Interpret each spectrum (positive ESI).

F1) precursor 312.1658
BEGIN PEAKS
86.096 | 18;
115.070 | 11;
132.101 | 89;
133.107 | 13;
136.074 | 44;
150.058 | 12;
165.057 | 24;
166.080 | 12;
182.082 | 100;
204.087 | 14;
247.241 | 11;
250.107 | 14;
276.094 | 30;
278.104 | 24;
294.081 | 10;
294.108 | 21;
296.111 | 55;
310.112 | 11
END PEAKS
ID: Tentative composition C12H26NO8+. This ion alone may not settle the call. Observed at 35 s.

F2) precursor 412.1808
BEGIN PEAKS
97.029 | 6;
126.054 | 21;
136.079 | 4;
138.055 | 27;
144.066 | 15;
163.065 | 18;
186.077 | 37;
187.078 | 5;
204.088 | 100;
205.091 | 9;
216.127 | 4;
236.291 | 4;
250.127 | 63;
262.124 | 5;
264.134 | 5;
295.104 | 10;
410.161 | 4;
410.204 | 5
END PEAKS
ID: The ion is C16H30NO11+. This scan alone may not settle the call. Observed at 89 s.

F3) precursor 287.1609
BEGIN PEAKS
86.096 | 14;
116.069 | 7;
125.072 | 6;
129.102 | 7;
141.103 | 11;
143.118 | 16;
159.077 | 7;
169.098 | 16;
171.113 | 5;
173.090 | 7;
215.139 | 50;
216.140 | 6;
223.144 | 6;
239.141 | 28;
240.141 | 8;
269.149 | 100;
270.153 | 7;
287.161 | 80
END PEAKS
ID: Mass differences fit H2O to 269.149, C6H10O4 to 141.103. Low-mass fragments fit 159.077 C6H11N2O3+, 143.118 C7H15N2O+, 129.102 C6H13N2O+, 86.096 C5H12N+. Ranked ion formulas (unconfirmed): C13H23N2O5+ 0.42. Observed at 99 s.

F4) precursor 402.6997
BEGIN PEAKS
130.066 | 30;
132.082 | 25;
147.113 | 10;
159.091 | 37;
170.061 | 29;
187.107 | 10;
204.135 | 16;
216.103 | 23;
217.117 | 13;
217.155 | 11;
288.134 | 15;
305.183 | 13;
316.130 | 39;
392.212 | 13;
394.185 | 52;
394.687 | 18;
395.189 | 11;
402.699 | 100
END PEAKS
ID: Low-mass fragments fit 159.091 C10H11N2+, 130.066 C9H8N+. Commonly read as 159.091 (tryptophan immonium), 130.066 (indole methylene), though other structures fit. Observed at 115 s.

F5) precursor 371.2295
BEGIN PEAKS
86.097 | 53 "C5H12N+";
98.061 | 13 "C5H8NO+";
116.072 | 18;
120.081 | 16 "C8H10N+";
126.127 | 9;
129.102 | 17 "C6H13N2O+";
136.074 | 12 "C6H8N4+•";
143.118 | 12 "C7H15N2O+";
147.076 | 10 "C5H11N2O3+";
147.113 | 12 "C6H15N2O2+";
155.079 | 9;
157.094 | 10;
187.143 | 10 "C9H19N2O2+ (C8H12N2O3 lost)";
215.140 | 100;
216.141 | 17;
256.161 | 9;
369.686 | 10;
371.224 | 29 "C17H31N4O5+ (precursor)"
END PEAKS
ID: Tentative composition C17H31N4O5+. This ion alone may not settle the call. Observed at 128 s.

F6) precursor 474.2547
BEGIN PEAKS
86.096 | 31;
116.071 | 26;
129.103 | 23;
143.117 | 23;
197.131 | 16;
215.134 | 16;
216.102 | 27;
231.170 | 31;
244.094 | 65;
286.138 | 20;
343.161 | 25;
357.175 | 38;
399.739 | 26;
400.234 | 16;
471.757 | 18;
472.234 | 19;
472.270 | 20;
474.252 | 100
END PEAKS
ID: Low-mass fragments fit 116.071 C5H10NO2+, 86.096 C5H12N+. Commonly read as 86.096 (leucine or isoleucine immonium), though other structures fit. Observed at 135 s.

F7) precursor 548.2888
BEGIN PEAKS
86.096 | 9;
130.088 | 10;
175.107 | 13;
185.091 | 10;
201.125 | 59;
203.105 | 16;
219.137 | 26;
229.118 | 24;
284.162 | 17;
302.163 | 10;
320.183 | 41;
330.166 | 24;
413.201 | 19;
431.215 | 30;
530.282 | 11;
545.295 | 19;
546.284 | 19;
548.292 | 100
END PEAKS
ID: Low-mass fragments fit 86.096 C5H12N+. Commonly read as 86.096 (leucine or isoleucine immonium), though other structures fit. Observed at 136 s.

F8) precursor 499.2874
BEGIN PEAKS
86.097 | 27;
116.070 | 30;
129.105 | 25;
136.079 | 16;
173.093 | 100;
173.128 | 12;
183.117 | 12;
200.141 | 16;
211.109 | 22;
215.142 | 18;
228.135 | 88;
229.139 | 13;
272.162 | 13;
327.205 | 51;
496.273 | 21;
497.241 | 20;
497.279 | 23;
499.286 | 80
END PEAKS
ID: Low-mass fragments fit 173.128 C8H17N2O2+, 116.070 C5H10NO2+, 86.097 C5H12N+. Commonly read as 86.097 (leucine or isoleucine immonium), though other structures fit. Observed at 136 s.

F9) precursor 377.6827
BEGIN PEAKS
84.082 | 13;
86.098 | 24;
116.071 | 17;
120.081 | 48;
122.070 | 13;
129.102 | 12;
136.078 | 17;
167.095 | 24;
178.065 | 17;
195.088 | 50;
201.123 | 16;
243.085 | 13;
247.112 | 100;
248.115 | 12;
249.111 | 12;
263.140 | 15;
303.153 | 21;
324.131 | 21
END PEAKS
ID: Low-mass fragments fit 129.102 C6H13N2O+, 120.081 C8H10N+, 116.071 C5H10NO2+. Commonly read as 120.081 (phenylalanine immonium), though other structures fit. Observed at 145 s.

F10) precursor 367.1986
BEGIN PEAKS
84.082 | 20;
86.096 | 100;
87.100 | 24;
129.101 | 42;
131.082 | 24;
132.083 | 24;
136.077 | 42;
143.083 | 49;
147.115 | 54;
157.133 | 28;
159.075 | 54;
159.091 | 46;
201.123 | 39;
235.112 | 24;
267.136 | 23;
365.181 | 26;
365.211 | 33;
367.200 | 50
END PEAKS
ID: Low-mass fragments fit 159.091 C10H11N2+, 86.096 C5H12N+. Commonly read as 159.091 (tryptophan immonium), 86.096 (leucine or isoleucine immonium), though other structures fit. Observed at 146 s.

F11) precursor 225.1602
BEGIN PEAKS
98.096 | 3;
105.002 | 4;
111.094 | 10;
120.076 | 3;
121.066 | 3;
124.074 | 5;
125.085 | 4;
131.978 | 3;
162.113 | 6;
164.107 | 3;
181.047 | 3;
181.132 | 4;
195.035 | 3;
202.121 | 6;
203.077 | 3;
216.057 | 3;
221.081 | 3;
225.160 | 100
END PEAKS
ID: Low-mass fragments fit 164.107 C10H14NO+, 98.096 C6H12N+. Observed at 152 s.

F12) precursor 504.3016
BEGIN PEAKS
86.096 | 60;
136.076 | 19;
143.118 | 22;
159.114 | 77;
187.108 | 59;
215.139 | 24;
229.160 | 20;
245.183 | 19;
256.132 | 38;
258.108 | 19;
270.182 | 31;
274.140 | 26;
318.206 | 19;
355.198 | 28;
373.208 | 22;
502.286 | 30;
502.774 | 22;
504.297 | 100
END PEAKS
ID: Low-mass fragments fit 143.118 C7H15N2O+, 86.096 C5H12N+. Commonly read as 86.096 (leucine or isoleucine immonium), though other structures fit. Observed at 158 s.

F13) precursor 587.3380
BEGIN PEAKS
86.097 | 18 "C5H12N+";
129.103 | 8 "C6H13N2O+";
183.114 | 15;
200.141 | 7;
211.107 | 10 "C10H15N2O3+";
213.120 | 9;
215.137 | 9;
217.083 | 7 "C9H9N6O+";
228.134 | 30 "C10H18N3O3+";
229.153 | 9;
244.092 | 9 "C9H14N3O5+";
357.176 | 33 "C15H25N4O6+";
360.216 | 8 "C21H30NO4+";
470.257 | 24;
569.326 | 8;
584.270 | 7;
585.315 | 11;
587.340 | 100 "C26H47N6O9+ (precursor)"
END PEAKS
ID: Tentative composition C26H47N6O9+. This scan alone may not settle the call. Observed at 163 s.

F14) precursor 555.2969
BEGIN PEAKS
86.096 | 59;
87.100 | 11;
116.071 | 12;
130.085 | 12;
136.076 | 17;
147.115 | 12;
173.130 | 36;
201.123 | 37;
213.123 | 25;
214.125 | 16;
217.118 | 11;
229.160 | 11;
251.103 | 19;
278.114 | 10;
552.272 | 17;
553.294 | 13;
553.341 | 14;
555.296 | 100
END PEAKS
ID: Low-mass fragments fit 136.076 C8H10NO+, 116.071 C5H10NO2+, 86.096 C5H12N+. Commonly read as 136.076 (tyrosine immonium), 86.096 (leucine or isoleucine immonium), though other structures fit. Observed at 165 s.

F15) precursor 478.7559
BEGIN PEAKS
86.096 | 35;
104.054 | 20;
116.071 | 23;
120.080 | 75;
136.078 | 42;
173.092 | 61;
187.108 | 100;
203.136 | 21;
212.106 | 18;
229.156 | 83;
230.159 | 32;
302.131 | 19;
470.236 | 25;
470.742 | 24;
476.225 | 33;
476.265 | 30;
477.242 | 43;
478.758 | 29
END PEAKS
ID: Low-mass fragments fit 120.080 C8H10N+, 86.096 C5H12N+. Commonly read as 120.080 (phenylalanine immonium), 86.096 (leucine or isoleucine immonium), though other structures fit. Observed at 166 s.

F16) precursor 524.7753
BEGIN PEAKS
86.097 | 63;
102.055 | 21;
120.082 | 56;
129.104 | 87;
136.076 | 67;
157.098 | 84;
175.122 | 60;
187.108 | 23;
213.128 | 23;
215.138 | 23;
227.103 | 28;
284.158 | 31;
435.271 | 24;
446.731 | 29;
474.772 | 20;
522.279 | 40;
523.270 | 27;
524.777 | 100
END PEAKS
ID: Low-mass fragments fit 136.076 C8H10NO+, 102.055 C4H8NO2+. Commonly read as 136.076 (tyrosine immonium), though other structures fit. Observed at 170 s.

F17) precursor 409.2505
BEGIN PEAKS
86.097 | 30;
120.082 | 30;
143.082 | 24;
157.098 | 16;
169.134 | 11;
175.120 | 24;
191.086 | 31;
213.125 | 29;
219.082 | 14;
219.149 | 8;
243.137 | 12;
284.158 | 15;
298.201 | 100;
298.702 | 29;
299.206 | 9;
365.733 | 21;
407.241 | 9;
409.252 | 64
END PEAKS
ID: Low-mass fragments fit 169.134 C9H17N2O+, 143.082 C6H11N2O2+, 86.097 C5H12N+. Commonly read as 86.097 (leucine or isoleucine immonium), though other structures fit. Observed at 171 s.

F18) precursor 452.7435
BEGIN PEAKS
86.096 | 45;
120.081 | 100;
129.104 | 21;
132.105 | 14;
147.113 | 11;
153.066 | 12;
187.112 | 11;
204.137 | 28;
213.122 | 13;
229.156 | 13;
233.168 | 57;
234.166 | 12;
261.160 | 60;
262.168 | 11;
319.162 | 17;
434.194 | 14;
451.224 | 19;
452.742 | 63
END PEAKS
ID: Low-mass fragments fit 153.066 C7H9N2O2+, 147.113 C6H15N2O2+, 120.081 C8H10N+, 86.096 C5H12N+. Commonly read as 120.081 (phenylalanine immonium), 86.096 (leucine or isoleucine immonium), though other structures fit. Observed at 171 s.

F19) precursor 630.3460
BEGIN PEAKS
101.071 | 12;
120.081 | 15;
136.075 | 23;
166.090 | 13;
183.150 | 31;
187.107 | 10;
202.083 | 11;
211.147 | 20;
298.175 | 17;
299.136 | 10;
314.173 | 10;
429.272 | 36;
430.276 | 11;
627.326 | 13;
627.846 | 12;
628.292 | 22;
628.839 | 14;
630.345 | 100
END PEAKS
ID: Low-mass fragments fit 120.081 C8H10N+, 101.071 C4H9N2O+. Commonly read as 120.081 (phenylalanine immonium), though other structures fit. Observed at 176 s.

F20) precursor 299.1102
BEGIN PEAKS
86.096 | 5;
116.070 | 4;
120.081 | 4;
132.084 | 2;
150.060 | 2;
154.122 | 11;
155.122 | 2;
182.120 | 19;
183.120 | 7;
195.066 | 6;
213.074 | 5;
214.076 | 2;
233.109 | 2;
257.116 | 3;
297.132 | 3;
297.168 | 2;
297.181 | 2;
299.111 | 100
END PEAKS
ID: Low-mass fragments fit 120.081 C8H10N+, 116.070 C5H10NO2+, 86.096 C5H12N+. Commonly read as 120.081 (phenylalanine immonium), 86.096 (leucine or isoleucine immonium), though other structures fit. Observed at 182 s.

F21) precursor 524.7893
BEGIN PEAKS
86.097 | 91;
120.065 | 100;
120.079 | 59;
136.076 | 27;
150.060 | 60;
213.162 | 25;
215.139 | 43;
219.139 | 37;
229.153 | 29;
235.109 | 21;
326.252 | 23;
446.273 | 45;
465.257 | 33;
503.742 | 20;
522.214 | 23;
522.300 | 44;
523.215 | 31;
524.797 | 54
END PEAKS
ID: Low-mass fragments fit 136.076 C8H10NO+, 120.065 C4H10NO3+, 86.097 C5H12N+. Commonly read as 136.076 (tyrosine immonium), 86.097 (leucine or isoleucine immonium), though other structures fit. Observed at 215 s.

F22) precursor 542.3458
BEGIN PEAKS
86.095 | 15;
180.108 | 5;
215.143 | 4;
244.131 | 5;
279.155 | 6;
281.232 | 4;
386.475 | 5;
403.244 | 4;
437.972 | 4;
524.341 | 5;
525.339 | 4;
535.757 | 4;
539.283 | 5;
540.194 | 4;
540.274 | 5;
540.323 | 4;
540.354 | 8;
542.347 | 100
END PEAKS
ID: Tentative composition C30H49NNaO6+. This ion alone may not settle the call. Observed at 244 s.

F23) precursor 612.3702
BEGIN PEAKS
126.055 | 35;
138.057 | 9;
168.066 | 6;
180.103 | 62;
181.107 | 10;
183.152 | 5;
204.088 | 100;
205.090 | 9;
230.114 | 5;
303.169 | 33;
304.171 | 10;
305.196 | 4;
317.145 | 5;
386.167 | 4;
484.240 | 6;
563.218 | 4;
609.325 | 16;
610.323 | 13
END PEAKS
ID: Low-mass fragments fit 168.066 C8H10NO3+, 126.055 C6H8NO2+. Observed at 273 s.

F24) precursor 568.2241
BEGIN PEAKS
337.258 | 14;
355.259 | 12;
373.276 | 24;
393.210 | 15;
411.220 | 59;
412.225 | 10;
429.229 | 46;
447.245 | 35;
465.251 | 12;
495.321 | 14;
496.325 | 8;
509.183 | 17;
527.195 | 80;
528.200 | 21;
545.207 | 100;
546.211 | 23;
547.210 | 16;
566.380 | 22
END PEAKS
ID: Unassigned. Observed at 282 s.

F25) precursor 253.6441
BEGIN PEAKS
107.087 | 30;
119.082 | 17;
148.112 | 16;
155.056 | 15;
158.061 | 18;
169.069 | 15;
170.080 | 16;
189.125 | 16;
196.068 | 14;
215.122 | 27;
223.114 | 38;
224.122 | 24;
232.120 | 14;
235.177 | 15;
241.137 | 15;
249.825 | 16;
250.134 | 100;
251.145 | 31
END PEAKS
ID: Not annotated. Observed at 291 s.

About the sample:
Species: Mus musculus
Acquired on: maXis
Preparation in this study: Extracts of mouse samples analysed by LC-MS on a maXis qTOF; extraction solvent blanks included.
Run details: model: STAM; genotype: Cd8a knockout
Dataset: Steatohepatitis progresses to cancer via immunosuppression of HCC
